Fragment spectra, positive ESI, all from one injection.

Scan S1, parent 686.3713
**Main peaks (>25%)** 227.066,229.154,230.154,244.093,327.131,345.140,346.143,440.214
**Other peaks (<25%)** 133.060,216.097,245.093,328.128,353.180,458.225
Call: Likely formula C30H51N7O11 ([M+H]+, ion C30H52N7O11+). Elutes at 3.7 min.
Assigned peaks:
  458.225 C19H32N5O8+
  245.093 C13H13N2O3+
  230.154 C15H20NO+
  229.154 C11H21N2O3+
  227.066 C9H11N2O5+
  216.097 C8H14N3O4+
  133.060 C4H9N2O3+

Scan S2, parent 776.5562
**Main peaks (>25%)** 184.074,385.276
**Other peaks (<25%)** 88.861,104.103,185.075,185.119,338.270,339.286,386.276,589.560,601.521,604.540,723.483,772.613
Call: Ion formula probably C45H79NO7P+. Elutes at 8.3 min.
Assigned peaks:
  589.560 C42H71N+•
  385.276 C28H35N+•
  338.270 C20H36NO3+

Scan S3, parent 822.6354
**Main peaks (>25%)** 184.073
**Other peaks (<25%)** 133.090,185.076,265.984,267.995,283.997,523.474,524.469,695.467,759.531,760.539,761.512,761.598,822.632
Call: Probably PC O-40:5, C48H88NO7P, as [M+H]+. Elutes at 9.4 min.
Assigned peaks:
  822.632 C48H89NO7P+ (precursor)
  524.469 C32H62NO4+

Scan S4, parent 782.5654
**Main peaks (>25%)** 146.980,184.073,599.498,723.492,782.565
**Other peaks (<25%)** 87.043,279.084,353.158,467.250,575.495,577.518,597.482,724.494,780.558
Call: Ion formula probably C42H82NNaO8P+. Likely class: Glycerophospholipids. Elutes at 12.7 min.
Assigned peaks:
  723.492 C39H73NaO8P+ loss of C3H9N
  467.250 C23H41NaO6P+
  87.043 C4H7O2+

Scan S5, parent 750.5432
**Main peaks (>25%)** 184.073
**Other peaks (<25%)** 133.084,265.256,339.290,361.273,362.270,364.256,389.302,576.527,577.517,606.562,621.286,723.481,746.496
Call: Likely formula C43H78NO8P ([M+H-H2O]+, ion C43H77NO7P+). Likely class: Glycerophospholipids. Elutes at 7.9 min.
Assigned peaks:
  606.562 C42H72NO+ loss of CH5O6P
  577.517 C37H69O4+ loss of C6H8NO3P
  389.302 C25H41O3+
  362.270 C22H36NO3+
  361.273 C23H37O3+
  339.290 C21H39O3+

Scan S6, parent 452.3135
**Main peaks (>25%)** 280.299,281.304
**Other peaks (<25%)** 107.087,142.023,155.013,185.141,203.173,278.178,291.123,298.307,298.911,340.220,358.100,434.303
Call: Ion formula probably C22H47NO6P+. Elutes at 7.1 min.

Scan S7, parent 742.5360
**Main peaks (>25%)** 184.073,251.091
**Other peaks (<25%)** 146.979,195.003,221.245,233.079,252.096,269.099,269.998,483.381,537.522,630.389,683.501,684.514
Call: Ion formula probably C41H77NO8P+. Elutes at 11.1 min.
Assigned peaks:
  683.501 C39H72O7P+ loss of C2H5NO
  537.522 C35H69O3+
  483.381 C25H56O6P+
  251.091 C13H15O5+
  233.079 C6H18O7P+

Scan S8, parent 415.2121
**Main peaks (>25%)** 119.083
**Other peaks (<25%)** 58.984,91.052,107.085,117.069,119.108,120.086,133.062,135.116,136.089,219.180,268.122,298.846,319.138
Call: Tentatively CC(=O)OCC(=CC(=O)O)CCC1C(C=O)=CC(O)C2C(C)(C)CCCC12C or a related isomer (C22H32O6, [M+Na]+). Elutes at 5.9 min.
Structure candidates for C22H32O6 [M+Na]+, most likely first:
  CC(=O)OCC(=CC(=O)O)CCC1C(C=O)=CC(O)C2C(C)(C)CCCC12C, p=0.43
  none of these, p=0.57
Assigned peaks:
  136.089 C9H12O+•
  135.116 C10H15+
  133.062 C7H10NaO+
  117.069 C9H9+
  107.085 C8H11+

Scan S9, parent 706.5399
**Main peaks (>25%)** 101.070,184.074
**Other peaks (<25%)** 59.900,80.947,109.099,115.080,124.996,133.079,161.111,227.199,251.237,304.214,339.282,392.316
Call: Probably PC 30:0, C38H76NO8P, as [M+H]+. Elutes at 11.5 min.
Assigned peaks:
  251.237 C17H31O+
  227.199 C14H27O2+

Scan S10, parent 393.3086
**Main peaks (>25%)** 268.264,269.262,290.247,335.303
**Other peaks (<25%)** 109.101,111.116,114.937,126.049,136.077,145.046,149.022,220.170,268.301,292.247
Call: Likely Myristamidopropyl betaine, CCCCCCCCCCCCCC(=O)NCCC[N+](C)(C)CC(=O)[O-] or a close isomer (C21H42N2O3, [M+Na]+). Elutes at 6.1 min.
Structure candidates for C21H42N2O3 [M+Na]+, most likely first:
  Myristamidopropyl betaine, CCCCCCCCCCCCCC(=O)NCCC[N+](C)(C)CC(=O)[O-], p=0.83
  none of these, p=0.17
Assigned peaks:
  335.303 C19H40N2NaO+ loss of C2H2O2
  290.247 C19H32NO+ loss of C2H10NNaO2
  268.301 C18H38N+ loss of C3H4NNaO3
  268.264 C17H34NO+ loss of C4H8NNaO2
  111.116 C8H15+
  109.101 C8H13+

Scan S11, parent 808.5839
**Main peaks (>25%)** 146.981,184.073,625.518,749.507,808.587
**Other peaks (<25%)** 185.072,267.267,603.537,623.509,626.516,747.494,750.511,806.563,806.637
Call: Probably PC 38:5, C46H82NO8P, as [M+H]+. Elutes at 11.1 min.
Assigned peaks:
  808.587 C46H83NO8P+ (precursor)
  749.507 C43H74O8P+ loss of C3H9N
  626.516 C40H68NO4+ loss of C6H15O4P
  267.267 C18H35O+

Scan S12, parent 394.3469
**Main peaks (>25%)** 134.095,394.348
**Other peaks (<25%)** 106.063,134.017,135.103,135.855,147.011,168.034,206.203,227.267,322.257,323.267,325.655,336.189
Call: Ion formula probably C28H44N+. Elutes at 10.6 min.

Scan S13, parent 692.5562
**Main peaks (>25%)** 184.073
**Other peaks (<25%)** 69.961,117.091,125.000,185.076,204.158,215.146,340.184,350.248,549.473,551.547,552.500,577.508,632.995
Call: Likely formula C38H78NO7P ([M+H]+, ion C38H79NO7P+). Likely class: Glycerophospholipids. Elutes at 9.3 min.
Assigned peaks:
  552.500 C34H66NO4+ loss of C4H13O3P
  204.158 C10H22NO3+
  125.000 C2H6O4P+
  117.091 C6H13O2+

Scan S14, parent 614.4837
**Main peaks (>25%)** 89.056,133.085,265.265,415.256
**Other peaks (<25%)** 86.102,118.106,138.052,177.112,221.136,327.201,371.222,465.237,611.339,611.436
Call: Ion formula probably C31H68NO10+. Much of the strong signal is not assigned to this ion. Elutes at 7.8 min.

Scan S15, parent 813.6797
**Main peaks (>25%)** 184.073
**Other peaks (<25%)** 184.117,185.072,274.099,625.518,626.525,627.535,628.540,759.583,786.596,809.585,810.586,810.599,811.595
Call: A weak lead: SM 42:2;O2, C47H93N2O6P, [M+H]+. Elutes at 8.8 min.
Assigned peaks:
  628.540 C37H75NO4P+ loss of C10H19NO2
  626.525 C37H73NO4P+ loss of C10H21NO2

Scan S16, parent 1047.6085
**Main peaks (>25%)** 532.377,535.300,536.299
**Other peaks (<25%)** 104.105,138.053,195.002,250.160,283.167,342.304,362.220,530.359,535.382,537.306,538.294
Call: Ion formula probably C48H98NaO18P2+. Another ion of the same compound would help confirm this. Much of the strong signal is not assigned to this ion. Elutes at 7.7 min.

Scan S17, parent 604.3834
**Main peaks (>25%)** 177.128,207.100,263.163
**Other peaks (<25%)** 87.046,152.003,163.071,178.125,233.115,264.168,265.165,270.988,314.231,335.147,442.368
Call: Tentatively Cc1cc(CCC(=O)OCCOCCOCCOC(=O)CCc2cc(C)c(O)c(C(C)(C)C)c2)cc(C(C)(C)C)c1O or a related isomer (C34H50O8, [M+NH4]+). Elutes at 7.8 min.
Structure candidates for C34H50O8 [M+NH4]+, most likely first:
  Cc1cc(CCC(=O)OCCOCCOCCOC(=O)CCc2cc(C)c(O)c(C(C)(C)C)c2)cc(C(C)(C)C)c1O, p=0.25
  none of these, p=0.75
Assigned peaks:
  442.368 C29H48NO2+ loss of C5H6O6
  335.147 C18H23O6+
  314.231 C17H32NO4+
  263.163 C16H23O3+
  207.100 C12H15O3+
  177.128 C12H17O+

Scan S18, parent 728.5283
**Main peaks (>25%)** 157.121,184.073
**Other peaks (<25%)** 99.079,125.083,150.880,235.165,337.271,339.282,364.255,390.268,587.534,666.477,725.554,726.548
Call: A weak lead: PC 32:3, C40H74NO8P, [M+H]+. This scan alone may not settle the call. Elutes at 10.8 min.
Assigned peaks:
  337.271 C21H37O3+
  157.121 C9H17O2+

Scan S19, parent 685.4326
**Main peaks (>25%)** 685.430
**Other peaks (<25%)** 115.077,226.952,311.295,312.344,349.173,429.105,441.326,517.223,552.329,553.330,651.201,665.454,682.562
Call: Ion formula probably C42H63NaO4P+. Another ion of the same compound would help confirm this. Elutes at 12.9 min.

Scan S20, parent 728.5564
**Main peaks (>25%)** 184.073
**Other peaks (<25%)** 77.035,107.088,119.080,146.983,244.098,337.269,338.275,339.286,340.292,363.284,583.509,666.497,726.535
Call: Ion formula probably C41H79NO7P+. Elutes at 8.1 min.
Assigned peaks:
  583.509 C39H67O3+ loss of C2H12NO4P
  244.098 C14H14NO3+
  146.983 C4H4O4P+

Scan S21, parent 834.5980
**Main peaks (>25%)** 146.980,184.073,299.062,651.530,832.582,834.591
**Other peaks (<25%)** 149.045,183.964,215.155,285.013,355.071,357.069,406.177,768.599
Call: A weak lead: PC 40:6, C48H84NO8P, [M+H]+. Elutes at 10.8 min.
Assigned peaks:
  834.591 C48H85NO8P+ (precursor)
  406.177 C21H29NO5P+
  355.071 C19H16O5P+
  183.964 C2H3NO7P+
  149.045 C5H9O5+

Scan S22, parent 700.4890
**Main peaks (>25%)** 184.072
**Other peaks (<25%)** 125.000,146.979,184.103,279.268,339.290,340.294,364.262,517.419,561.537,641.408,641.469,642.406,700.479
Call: Likely formula C38H70NO8P ([M+H]+, ion C38H71NO8P+). Likely class: Glycerophospholipids. Elutes at 9.0 min.
Assigned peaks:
  339.290 C21H39O3+
  279.268 C19H35O+
  125.000 C2H6O4P+

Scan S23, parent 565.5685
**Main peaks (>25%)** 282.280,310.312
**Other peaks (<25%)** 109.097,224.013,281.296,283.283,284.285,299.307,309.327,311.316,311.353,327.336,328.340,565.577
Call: Likely N-[2-(hexadecanoylamino)ethyl]octadecanamide, CCCCCCCCCCCCCCCCCC(=O)NCCNC(=O)CCCCCCCCCCCCCCC or a close isomer (C36H72N2O2, [M+H]+). Elutes at 10.6 min.
Structure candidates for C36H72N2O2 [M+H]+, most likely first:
  N-[2-(hexadecanoylamino)ethyl]octadecanamide, CCCCCCCCCCCCCCCCCC(=O)NCCNC(=O)CCCCCCCCCCCCCCC, p=0.76
  none of these, p=0.24
Assigned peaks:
  327.336 C20H43N2O+
  310.312 C20H40NO+
  309.327 C20H41N2+
  282.280 C18H36NO+
  281.296 C18H37N2+

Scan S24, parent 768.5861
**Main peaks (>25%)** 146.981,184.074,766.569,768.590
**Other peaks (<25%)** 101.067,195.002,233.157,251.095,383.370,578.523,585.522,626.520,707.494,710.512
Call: A weak lead: PC O-36:4, C44H82NO7P, [M+H]+. Elutes at 11.4 min.

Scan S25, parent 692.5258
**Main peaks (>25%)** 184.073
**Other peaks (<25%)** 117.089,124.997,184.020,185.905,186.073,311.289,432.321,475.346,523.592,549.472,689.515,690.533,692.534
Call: Probably PC 29:0, C37H74NO8P, as [M+H]+. Elutes at 10.0 min.
Assigned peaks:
  432.321 C23H47NO4P+

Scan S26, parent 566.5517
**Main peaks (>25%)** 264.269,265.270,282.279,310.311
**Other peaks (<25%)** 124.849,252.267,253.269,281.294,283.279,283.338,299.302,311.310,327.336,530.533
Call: A weak lead: Cer 36:1;O2, C36H71NO3, [M+H]+. Elutes at 11.2 min.
Assigned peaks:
  310.311 C20H40NO+
  282.279 C18H36NO+
  264.269 C18H34N+
  252.267 C17H34N+

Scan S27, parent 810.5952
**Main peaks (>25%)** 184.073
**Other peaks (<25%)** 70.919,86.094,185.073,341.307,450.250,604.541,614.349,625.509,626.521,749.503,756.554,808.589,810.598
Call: Probably PC 38:4, C46H84NO8P, as [M+H]+. Elutes at 7.9 min.
Assigned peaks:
  810.598 C46H85NO8P+ (precursor)
  756.554 C42H79NO8P+ loss of C4H6
  604.541 C35H75NO4P+

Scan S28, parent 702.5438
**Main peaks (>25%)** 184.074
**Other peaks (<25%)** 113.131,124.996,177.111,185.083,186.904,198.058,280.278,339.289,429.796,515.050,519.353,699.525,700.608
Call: Ion formula probably C39H77NO7P+. Elutes at 12.5 min.
Assigned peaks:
  339.289 C21H39O3+
  185.083 C12H11NO+•

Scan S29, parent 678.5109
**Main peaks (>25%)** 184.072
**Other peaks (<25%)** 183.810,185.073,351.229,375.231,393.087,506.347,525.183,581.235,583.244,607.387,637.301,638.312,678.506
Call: Probably PC 28:0, C36H72NO8P, as [M+H]+. Elutes at 8.8 min.
Assigned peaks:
  678.506 C36H73NO8P+ (precursor)
  375.231 C19H36O5P+

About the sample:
Organism or sample type: Homo sapiens
Mass spectrometer: maXis
Material: sputum
Method: maXis
Time: day -66
Clinical group: non-cystic fibrosis
Dataset: Rapid Response non-CF1
Keywords: sputum
Repository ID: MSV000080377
